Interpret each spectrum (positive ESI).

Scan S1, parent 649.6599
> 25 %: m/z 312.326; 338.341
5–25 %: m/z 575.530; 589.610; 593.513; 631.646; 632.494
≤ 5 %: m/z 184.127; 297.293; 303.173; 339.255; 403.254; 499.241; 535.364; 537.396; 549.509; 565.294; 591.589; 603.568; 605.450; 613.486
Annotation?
Mass differences fit H2O to 631.646. Candidate ion formulas, none certain: C42H85N2O2+ (54% of fragment height). If right, neutral C42H84N2O2, [M+H]+. Under C42H85N2O2+: fragment formulas: 631.646 C42H83N2O+, 338.341 C22H44NO+, 312.326 C20H42NO+. Retention time: 2442 s.

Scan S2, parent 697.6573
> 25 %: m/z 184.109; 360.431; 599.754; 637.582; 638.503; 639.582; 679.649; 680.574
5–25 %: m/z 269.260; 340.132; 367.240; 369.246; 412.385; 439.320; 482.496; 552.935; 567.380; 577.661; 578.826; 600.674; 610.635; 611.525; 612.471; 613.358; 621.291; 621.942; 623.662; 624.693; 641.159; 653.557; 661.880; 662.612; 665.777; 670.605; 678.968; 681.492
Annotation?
Tentative composition C44H86N2NaO2+. This ion alone may not settle the call. Retention time: 2447 s.

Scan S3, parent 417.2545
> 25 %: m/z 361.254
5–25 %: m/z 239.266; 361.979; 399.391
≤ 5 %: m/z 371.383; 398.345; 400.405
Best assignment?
Tentative composition C23H29N8+. A better scan would help confirm this. Much of the strong signal is not assigned to this ion. Retention time: 2458 s.

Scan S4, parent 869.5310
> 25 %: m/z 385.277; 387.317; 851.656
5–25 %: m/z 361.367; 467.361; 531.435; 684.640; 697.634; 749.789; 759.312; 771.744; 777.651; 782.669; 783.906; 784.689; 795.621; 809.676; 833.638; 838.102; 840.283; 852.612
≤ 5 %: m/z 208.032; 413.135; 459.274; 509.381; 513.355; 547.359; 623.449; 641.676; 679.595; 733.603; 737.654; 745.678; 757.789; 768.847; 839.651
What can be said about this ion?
Tentative composition C50H78O10P+. This ion alone may not settle the call. Much of the strong signal is not assigned to this ion. Retention time: 2523 s.

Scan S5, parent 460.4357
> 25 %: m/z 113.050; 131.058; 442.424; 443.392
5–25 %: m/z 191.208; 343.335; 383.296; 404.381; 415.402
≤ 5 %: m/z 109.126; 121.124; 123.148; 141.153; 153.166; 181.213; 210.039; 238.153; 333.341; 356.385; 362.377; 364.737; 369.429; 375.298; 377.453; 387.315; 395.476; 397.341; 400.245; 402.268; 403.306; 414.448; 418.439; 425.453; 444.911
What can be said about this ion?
Tentative composition C27H58NO4+. Retention time: 2572 s.

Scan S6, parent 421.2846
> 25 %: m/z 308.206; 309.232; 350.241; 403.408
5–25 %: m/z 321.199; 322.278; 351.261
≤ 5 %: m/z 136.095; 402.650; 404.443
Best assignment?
Tentative composition C27H37N2O2+. A better scan would help confirm this. Retention time: 2626 s.

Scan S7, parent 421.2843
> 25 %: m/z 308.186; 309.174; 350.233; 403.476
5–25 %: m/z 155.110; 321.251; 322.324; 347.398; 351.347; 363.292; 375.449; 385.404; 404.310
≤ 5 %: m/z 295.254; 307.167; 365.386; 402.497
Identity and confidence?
Ion C27H37N2O2+, likely [M+H]+ of C27H36N2O2; structure open. Class: Anthracenes. A better scan would help confirm this. Retention time: 2689 s.
Candidates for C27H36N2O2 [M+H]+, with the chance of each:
- CCCCCCCCNc1ccc(NCCCCC)c2c1C(=O)c1ccccc1C2=O (in silico) 12%
- CCCCC(CC)CNc1ccc(NCCC(C)C)c2c1C(=O)c1ccccc1C2=O 9%
- none of these 79%
Peak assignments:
- 321.251 C19H33N2O2+ (C8H4 lost)
- 307.167 C21H23O2+ (C6H14N2 lost)

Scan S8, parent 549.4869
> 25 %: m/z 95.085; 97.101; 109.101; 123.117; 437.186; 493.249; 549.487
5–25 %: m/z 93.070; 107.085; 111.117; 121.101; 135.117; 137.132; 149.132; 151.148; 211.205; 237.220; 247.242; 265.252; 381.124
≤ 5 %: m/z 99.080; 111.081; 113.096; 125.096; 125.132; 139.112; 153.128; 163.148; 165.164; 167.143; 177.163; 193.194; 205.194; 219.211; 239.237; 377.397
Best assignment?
Tentative composition C35H65O4+. Retention time: 2747 s.
Peak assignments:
- 549.487 C35H65O4+ (precursor)
- 265.252 C18H33O+
- 247.242 C18H31+
- 239.237 C16H31O+
- 237.220 C16H29O+
- 219.211 C16H27+
- 211.205 C14H27O+
- 193.194 C14H25+
- 165.164 C12H21+
- 163.148 C12H19+
- 151.148 C11H19+
- 149.132 C11H17+
- 137.132 C10H17+
- 135.117 C10H15+
- 125.132 C9H17+
- 123.117 C9H15+
- 121.101 C9H13+
- 113.096 C7H13O+
- 111.117 C8H15+
- 109.101 C8H13+
- 107.085 C8H11+
- 97.101 C7H13+
- 95.085 C7H11+
- 93.070 C7H9+

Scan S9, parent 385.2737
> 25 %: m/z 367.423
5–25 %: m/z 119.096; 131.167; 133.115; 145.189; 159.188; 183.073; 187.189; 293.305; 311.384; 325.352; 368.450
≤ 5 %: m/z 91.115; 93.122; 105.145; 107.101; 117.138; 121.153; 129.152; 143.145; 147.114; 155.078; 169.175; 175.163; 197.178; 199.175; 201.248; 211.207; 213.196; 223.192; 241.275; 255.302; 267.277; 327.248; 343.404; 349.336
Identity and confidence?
The ion is C25H37O3+. A better scan would help confirm this. Retention time: 2778 s.

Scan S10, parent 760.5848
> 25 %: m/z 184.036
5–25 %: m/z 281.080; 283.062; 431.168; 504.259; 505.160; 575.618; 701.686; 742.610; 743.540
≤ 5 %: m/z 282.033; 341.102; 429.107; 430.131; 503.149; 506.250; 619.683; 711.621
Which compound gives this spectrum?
A weak lead: PC 34:1, C42H83NO8P, [M]+. Retention time: 2809 s.
Peak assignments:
- 184.036 C4H11NO5P+

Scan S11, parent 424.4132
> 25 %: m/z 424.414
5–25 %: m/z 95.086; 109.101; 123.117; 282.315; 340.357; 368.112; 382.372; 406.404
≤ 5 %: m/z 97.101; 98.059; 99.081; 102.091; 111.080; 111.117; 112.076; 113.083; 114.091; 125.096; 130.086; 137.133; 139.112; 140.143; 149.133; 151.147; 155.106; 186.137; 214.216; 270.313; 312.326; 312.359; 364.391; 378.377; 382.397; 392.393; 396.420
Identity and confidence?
The ion is C27H54NO2+. A better scan would help confirm this. Retention time: 2965 s.
Peak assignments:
- 424.414 C27H54NO2+ (precursor)
- 406.404 C27H52NO+ (H2O lost)
- 396.420 C26H54NO+ (CO lost)
- 364.391 C25H50N+ (C2H4O2 lost)
- 340.357 C22H46NO+ (C5H8O lost)
- 312.359 C21H46N+ (C6H8O2 lost)
- 312.326 C20H42NO+ (C7H12O lost)
- 282.315 C19H40N+ (C8H14O2 lost)
- 270.313 C18H40N+ (C9H14O2 lost)
- 214.216 C13H28NO+
- 155.106 C9H15O2+
- 151.147 C11H19+
- 149.133 C11H17+
- 140.143 C9H18N+
- 139.112 C9H15O+
- 137.133 C10H17+
- 130.086 C6H12NO2+
- 125.096 C8H13O+
- 123.117 C9H15+
- 114.091 C6H12NO+
- 112.076 C6H10NO+
- 111.117 C8H15+
- 111.080 C7H11O+
- 109.101 C8H13+
- 102.091 C5H12NO+
- 99.081 C6H11O+
- 98.059 C5H8NO+
- 97.101 C7H13+
- 95.086 C7H11+

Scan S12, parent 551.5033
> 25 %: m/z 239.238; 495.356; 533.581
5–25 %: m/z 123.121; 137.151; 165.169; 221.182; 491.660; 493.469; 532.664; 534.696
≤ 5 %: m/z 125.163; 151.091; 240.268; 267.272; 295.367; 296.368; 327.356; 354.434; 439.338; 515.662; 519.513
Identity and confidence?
Tentative composition C35H67O4+. Retention time: 3007 s.

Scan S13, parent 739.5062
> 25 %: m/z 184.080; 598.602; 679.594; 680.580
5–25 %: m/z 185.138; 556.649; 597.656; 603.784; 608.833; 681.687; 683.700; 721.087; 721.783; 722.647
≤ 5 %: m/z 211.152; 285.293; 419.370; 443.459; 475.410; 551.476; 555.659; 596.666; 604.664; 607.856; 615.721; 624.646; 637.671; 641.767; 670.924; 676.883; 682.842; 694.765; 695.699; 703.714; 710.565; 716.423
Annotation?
Tentative composition C41H73NO8P+. The selected precursor is its M+1 isotope peak. Retention time: 3057 s.

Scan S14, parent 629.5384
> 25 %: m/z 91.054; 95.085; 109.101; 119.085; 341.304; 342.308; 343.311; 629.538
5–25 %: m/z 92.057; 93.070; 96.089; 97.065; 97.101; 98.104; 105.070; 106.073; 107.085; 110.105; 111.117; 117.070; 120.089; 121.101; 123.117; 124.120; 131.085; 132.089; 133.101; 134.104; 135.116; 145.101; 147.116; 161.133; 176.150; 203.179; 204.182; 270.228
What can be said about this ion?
Tentative composition C41H71O4+. The selected precursor is its M+2 isotope peak. Retention time: 3115 s.

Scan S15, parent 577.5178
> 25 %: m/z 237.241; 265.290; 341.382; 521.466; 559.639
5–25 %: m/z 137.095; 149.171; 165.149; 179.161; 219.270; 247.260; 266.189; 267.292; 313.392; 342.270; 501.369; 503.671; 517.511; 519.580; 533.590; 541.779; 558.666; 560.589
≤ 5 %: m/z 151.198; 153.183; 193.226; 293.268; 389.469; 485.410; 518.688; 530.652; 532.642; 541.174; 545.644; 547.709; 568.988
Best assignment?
The ion is C37H69O4+. A better scan would help confirm this. Retention time: 3162 s.

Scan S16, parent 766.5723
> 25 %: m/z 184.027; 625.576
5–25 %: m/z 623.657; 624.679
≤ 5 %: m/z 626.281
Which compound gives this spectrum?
Tentative composition C44H81NO7P+. Retention time: 3281 s.

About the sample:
Sample origin: Homo sapiens
Mass spectrometer: LTQ Orbitrap Velos
Preparation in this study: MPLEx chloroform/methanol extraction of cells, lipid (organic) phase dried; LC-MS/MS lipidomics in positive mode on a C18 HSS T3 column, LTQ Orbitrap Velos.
Material: primary lung fibroblasts
Method: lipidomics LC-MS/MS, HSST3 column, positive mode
Time: 24 h
Treatment: mock infection (control)
Title: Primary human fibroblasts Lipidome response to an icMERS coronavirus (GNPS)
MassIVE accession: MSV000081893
